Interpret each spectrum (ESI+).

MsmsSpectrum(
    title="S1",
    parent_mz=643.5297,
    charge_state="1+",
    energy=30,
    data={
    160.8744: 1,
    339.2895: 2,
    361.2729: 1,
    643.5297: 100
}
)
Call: Ion formula probably C39H72NaO5+. Elutes at 7.1 min.

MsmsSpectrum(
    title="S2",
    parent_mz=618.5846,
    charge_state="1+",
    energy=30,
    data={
    71.0858: (11, "C5H11+"),
    88.1124: (100, "C5H14N+")
}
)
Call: Ion formula probably C40H76NO3+. This scan alone may not settle the call. Estimated probability 0.88. Elutes at 6.9 min.

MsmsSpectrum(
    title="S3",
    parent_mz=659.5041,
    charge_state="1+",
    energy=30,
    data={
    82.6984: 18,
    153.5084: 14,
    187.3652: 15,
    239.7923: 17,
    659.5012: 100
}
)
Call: The ion is C39H72KO5+. This ion alone may not settle the call. Elutes at 7.1 min.

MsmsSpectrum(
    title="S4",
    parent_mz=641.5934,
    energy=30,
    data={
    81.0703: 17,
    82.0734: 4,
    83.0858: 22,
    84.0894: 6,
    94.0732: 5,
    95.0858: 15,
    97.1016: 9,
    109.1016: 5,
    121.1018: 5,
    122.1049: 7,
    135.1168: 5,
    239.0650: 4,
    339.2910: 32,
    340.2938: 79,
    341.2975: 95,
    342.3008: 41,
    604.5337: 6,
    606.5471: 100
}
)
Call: The ion is C39H78NO5+. Likely class: Glycerolipids. What was isolated is the M+1 isotope of that ion. Estimated probability 0.94. Elutes at 7.1 min.

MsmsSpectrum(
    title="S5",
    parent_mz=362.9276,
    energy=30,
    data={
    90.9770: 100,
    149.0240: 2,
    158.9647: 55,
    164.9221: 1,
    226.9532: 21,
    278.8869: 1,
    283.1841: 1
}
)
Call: Reads as salt cluster ion (C5H5O10Na6+). Estimated probability 0.94. Elutes at 7.3 min.

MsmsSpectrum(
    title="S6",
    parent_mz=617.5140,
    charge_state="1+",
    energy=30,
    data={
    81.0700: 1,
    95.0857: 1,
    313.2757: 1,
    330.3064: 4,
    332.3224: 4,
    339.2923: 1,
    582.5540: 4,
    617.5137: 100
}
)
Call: Ion formula probably C37H70NaO5+. Elutes at 7.0 min.

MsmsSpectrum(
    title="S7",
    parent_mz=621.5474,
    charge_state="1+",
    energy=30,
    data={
    71.0858: (5, "C5H11+"),
    81.0702: (20, "C6H9+"),
    83.0858: (21, "C6H11+"),
    93.0702: (7, "C7H9+"),
    95.0858: (25, "C7H11+"),
    97.1016: (16, "C7H13+"),
    107.0860: (7, "C8H11+"),
    109.1016: (15, "C8H13+"),
    111.1171: (6, "C8H15+"),
    121.1017: (15, "C9H13+"),
    123.1171: (6, "C9H15+"),
    135.1174: (14, "C10H15+"),
    149.1331: (6, "C11H17+"),
    247.2431: (8, "C18H31+"),
    265.2535: (17, "C18H33O+"),
    339.2906: (100, "C21H39O3+"),
    603.5367: (47, "C39H71O4+"),
    621.5472: (19, "C39H73O5+ (precursor)")
}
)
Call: Ion formula probably C39H73O5+. Elutes at 7.1 min.

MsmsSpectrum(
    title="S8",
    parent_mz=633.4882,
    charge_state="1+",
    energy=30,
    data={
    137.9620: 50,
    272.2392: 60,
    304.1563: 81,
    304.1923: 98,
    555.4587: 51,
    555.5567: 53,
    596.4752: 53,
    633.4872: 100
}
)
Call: The ion is C37H70KO5+. This ion alone may not settle the call. Elutes at 7.0 min.

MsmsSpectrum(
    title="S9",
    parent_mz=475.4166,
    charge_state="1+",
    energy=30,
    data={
    71.0858: 4,
    85.1015: 4,
    107.0495: (100, "C7H7O+"),
    121.0652: 4,
    149.0603: (57, "C9H9O2+"),
    163.1123: (13, "C11H15O+"),
    167.0709: (9, "C9H11O3+"),
    205.1232: 3
}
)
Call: Likely octadecyl 3-(3-tert-butyl-4-hydroxyphenyl)propanoate, CCCCCCCCCCCCCCCCCCOC(=O)CCc1ccc(O)c(C(C)(C)C)c1 or a close isomer (C31H54O3, [M+H]+). Likely class: Fatty Acyls. Estimated probability 0.71. Elutes at 6.9 min.
Possible structures for C31H54O3 [M+H]+ (probability): octadecyl 3-(3-tert-butyl-4-hydroxyphenyl)propanoate, CCCCCCCCCCCCCCCCCCOC(=O)CCc1ccc(O)c(C(C)(C)C)c1, p=0.71 | tetradecyl 3-(3,5-ditert-butyl-4-hydroxyphenyl)propanoate, CCCCCCCCCCCCCCOC(=O)CCc1cc(C(C)(C)C)c(O)c(C(C)(C)C)c1, p=0.04 | something else, p=0.25

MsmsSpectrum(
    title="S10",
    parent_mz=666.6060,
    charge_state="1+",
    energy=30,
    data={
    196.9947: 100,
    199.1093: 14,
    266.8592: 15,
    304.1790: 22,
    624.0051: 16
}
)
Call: Ion formula probably C41H80NO5+. This scan alone may not settle the call. Some main peaks are unassigned, so the spectrum may be mixed. Elutes at 7.1 min.

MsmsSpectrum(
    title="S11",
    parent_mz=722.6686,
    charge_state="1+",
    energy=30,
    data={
    85.1015: (17, "C6H13+"),
    102.1281: (100, "C6H16N+"),
    196.9081: 1
}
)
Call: Ion formula probably C45H88NO5+. Estimated probability 0.56. Elutes at 7.1 min.

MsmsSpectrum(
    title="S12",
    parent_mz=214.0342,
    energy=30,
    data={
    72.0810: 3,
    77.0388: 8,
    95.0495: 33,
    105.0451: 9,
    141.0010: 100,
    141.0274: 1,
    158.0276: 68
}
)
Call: Ranked ion formulas (unconfirmed): C9H9FNO2S+ (82% of fragment height). The spectrum may be mixed. Elutes at 7.2 min.

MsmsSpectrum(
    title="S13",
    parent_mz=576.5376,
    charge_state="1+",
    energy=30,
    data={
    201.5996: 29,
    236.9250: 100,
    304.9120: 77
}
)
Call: Likely inorganic or metal-containing ion. This scan alone may not settle the call. Estimated probability 0.78. Elutes at 7.0 min.

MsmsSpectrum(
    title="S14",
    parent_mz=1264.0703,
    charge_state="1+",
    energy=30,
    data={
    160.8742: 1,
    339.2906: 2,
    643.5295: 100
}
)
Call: The ion is C78H144NaO10+. This ion alone may not settle the call. Some main peaks are unassigned, so the spectrum may be mixed. Elutes at 7.1 min.

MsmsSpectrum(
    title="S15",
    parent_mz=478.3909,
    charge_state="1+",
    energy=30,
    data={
    71.0857: 3,
    88.1124: (100, "C5H14N+")
}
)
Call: Ion formula probably C29H52NO4+. Estimated probability 0.81. Elutes at 7.1 min.

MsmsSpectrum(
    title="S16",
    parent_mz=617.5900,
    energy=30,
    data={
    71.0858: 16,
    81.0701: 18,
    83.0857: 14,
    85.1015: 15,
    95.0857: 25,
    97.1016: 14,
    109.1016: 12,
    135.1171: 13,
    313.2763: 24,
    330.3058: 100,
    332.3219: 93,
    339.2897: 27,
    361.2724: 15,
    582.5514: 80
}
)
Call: Losses from the precursor: H2O + NH3 to 582.5514. Small ions: 135.1171 C10H15+, 109.1016 C8H13+, 97.1016 C7H13+, 95.0857 C7H11+, 85.1015 C6H13+, 83.0857 C6H11+, 81.0701 C6H9+, 71.0858 C5H11+. The spectrum may be mixed. Elutes at 7.0 min.

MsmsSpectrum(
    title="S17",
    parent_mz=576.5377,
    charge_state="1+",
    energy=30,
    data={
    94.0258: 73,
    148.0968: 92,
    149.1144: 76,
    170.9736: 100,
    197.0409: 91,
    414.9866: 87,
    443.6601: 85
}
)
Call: Likely inorganic or metal-containing ion. This scan alone may not settle the call. Estimated probability 0.78. Elutes at 6.9 min.

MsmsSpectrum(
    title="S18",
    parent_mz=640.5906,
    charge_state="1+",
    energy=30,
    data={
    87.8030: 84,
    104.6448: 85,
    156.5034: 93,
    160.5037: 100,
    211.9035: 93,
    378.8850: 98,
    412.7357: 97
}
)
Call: Ion formula probably C39H78NO5+. Some main peaks are unassigned, so the spectrum may be mixed. Elutes at 7.0 min.

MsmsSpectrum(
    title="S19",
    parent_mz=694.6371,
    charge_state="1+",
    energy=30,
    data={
    74.0602: 1,
    74.0967: (100, "C4H12N+")
}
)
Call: Ion formula probably C43H84NO5+. Estimated probability 0.72. Elutes at 7.1 min.

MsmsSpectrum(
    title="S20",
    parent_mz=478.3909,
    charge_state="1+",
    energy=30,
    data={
    71.0858: 3,
    88.1124: (100, "C5H14N+")
}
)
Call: Ion formula probably C29H52NO4+. Estimated probability 0.81. Elutes at 7.0 min.

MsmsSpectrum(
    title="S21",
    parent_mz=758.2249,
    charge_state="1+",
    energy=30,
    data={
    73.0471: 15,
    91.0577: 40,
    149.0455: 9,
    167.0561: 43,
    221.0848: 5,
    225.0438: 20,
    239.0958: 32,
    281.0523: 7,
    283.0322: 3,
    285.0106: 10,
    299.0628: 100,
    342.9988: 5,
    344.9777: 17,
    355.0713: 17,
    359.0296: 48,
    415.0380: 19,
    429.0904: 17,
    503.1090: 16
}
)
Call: Likely siloxane background ion. Estimated probability 0.95. Elutes at 7.0 min.

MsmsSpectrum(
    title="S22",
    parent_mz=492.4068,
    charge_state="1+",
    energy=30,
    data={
    85.1015: (8, "C6H13+"),
    102.1281: 100,
    149.0242: 2
}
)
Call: Ion formula probably C30H54NO4+. Estimated probability 0.81. Elutes at 7.1 min.

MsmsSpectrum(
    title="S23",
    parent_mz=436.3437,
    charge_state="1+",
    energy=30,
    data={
    71.0858: (16, "C5H11+"),
    113.1326: 3,
    149.0239: (100, "C8H5O3+"),
    167.0346: (22, "C8H7O4+"),
    279.1563: 1
}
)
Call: Ion C26H46NO4+, likely [M+NH4]+ of C26H42O4; structure open. Likely class: Benzene and substituted derivatives. Estimated probability 0.93. Elutes at 7.0 min.
Possible structures for C26H42O4 [M+NH4]+ (probability): Dinonyl phthalate, CCCCCCCCCOC(=O)c1ccccc1C(=O)OCCCCCCCCC, p=0.11 | Octyl decyl phthalate, CCCCCCCCCCOC(=O)c1ccccc1C(=O)OCCCCCCCC, p=0.05 | 1-O-heptyl 2-O-undecyl benzene-1,2-dicarboxylate, CCCCCCCCCCCOC(=O)c1ccccc1C(=O)OCCCCCCC, p=0.04 | bis(2-ethylheptyl) benzene-1,2-dicarboxylate, CCCCCC(CC)COC(=O)c1ccccc1C(=O)OCC(CC)CCCCC, p=0.03 | something else, p=0.77

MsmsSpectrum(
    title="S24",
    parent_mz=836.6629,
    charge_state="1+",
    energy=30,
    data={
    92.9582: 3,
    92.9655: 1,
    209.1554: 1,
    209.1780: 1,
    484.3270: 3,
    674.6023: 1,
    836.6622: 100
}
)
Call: The ion is C47H91NNaO9+. This ion alone may not settle the call. Elutes at 7.2 min.

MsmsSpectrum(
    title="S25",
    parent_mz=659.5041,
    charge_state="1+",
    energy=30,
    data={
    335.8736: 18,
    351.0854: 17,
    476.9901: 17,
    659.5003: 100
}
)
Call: The ion is C39H72KO5+. This ion alone may not settle the call. Elutes at 7.1 min.

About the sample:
Acquired on: Thermo Q Exactive Plus Orbitrap
Study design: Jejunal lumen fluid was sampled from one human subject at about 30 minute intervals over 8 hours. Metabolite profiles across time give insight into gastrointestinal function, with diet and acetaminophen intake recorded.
Method: CSH, positive mode
Run type: pooled QC
This injection: material: Jejunum
Title: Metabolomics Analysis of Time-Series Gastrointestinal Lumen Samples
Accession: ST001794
